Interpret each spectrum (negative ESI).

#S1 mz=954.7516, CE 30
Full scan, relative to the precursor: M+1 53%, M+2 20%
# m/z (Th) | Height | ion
163.1085 | 15 | 
221.0092 | 14 | 
253.2185 | 29 | 
255.2334 | 36 | C16H31O2-
267.2326 | 100 | C17H31O2-
269.2499 | 29 | 
277.2185 | 16 | 
281.2487 | 56 | C18H33O2-
520.9177 | 15 | 
619.3420 | 19 | 
954.7517 | 92 | C55H105NO9P- precursor
Assignment: Ion formula probably C55H105NO9P-. Observed at 18.7 min.
Ranked candidates for C55H106NO9P [M-H]-: CCCCCCCCC=CCCCCCCCC(=O)NCCOP(=O)(O)OCC(COC(=O)CCCCCCCCCCCCCCCC)OC(=O)CCCCCCCCCCCCCC: 16% | CCCCCCCC=CCCCCCCCC(=O)OC(COC(=O)CCCCCCCCCCCCCCCC)COP(=O)(O)OCCNC(=O)CCCCCCCCCCCCCCC (in silico): 11% | something else: 73%

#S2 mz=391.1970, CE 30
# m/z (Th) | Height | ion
59.0139 | 100 | C2H3O2-
63.5216 | 15 | 
80.7304 | 13 | 
81.3742 | 13 | 
288.8489 | 14 | 
Assignment: The ion is C18H31O9-. A better scan would help confirm this. The spectrum may be mixed. Observed at 18.7 min.

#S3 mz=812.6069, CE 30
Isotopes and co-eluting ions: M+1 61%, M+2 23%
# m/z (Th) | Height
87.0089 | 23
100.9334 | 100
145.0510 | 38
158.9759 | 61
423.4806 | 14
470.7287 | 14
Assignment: Unknown. Observed at 18.7 min.

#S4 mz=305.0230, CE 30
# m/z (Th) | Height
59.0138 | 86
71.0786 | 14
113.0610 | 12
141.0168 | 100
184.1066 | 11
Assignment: Reads as salt cluster ion (C8H12O8Na3-). The spectrum may be mixed. Observed at 18.7 min.

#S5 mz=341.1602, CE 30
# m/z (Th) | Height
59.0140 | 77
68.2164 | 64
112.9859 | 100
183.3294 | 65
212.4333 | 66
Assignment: Ion formula probably C17H25O7-. A better scan would help confirm this. Some main peaks are unassigned, so the spectrum may be mixed. The spectrum may be mixed. Observed at 18.7 min.

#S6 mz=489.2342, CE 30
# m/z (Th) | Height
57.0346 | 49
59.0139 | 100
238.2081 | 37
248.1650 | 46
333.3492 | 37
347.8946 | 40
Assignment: Ion formula probably C23H37O11-. A better scan would help confirm this. The spectrum may be mixed. Observed at 18.7 min.

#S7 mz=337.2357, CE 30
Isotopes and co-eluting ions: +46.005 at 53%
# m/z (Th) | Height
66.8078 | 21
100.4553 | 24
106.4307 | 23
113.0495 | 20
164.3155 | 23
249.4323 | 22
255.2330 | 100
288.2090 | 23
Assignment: Ion formula probably C18H34NaO4-. Another ion of the same compound would help confirm this. Some main peaks are unassigned, so the spectrum may be mixed. Observed at 18.7 min.

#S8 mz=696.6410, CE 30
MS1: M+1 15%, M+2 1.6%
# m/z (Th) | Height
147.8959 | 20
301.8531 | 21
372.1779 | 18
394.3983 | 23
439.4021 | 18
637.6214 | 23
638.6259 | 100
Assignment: Likely inorganic or metal-containing ion. Observed at 18.7 min.

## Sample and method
Sample origin: Caenorhabditis elegans
Mass spectrometer: Thermo Orbitrap ID-X Tribrid
Study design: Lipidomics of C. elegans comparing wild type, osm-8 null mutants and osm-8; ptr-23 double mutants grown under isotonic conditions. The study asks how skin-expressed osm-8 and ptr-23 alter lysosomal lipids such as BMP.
Genotype: wild type
Method: negative mode lipidomics, C18
Material: whole worms (day 1 adults)
Medium: NGM plates with OP50, 51 mM NaCl
Time: day 1 adult
Study: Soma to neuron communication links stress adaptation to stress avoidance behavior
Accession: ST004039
